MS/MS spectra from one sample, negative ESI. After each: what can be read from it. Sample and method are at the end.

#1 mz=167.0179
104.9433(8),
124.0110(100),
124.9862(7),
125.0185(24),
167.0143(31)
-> Probably not a sample metabolite as such: magnesium adduct ion, MgC4H5N3O3-. This scan alone may not settle the call. Estimated probability 0.69. Elutes at 771 s. CE 10.9.

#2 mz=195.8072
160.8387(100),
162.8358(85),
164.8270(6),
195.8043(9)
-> Likely inorganic or metal-containing ion. Estimated probability 0.80. Elutes at 773 s. CE 13.2.

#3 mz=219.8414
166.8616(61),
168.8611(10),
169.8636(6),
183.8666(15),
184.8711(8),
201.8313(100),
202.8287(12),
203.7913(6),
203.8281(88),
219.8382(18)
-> Likely inorganic or metal-containing ion. Estimated probability 0.80. Elutes at 773 s. CE 15.

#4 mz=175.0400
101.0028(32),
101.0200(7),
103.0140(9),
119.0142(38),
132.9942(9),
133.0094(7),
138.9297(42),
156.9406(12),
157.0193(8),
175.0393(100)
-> Composition C10H7O3-; not identified further. This scan alone may not settle the call. Elutes at 774 s. CE 12.

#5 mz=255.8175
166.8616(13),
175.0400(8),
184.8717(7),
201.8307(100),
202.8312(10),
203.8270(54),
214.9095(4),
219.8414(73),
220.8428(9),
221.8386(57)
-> Likely inorganic or metal-containing ion. Estimated probability 0.80. Elutes at 774 s. CE 18.

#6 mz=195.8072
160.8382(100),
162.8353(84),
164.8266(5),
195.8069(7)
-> Likely inorganic or metal-containing ion. Estimated probability 0.80. Elutes at 797 s. CE 13.2.

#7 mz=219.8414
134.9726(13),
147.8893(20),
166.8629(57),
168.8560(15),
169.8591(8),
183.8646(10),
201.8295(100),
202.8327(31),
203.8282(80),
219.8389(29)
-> Likely inorganic or metal-containing ion. Estimated probability 0.80. Elutes at 797 s. CE 15.

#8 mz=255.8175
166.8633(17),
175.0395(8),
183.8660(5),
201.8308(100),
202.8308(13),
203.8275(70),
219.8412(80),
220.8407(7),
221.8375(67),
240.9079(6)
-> Likely inorganic or metal-containing ion. Estimated probability 0.80. Elutes at 798 s. CE 18.

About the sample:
Organism or sample type: Homo sapiens
MS platform: Agilent 6550 QTOF
Sample metadata: clinical group: unexplained infertility; method: HILIC negative mode; material: follicular fluid; sample source: Follicular fluid; fertility status: UI
Study: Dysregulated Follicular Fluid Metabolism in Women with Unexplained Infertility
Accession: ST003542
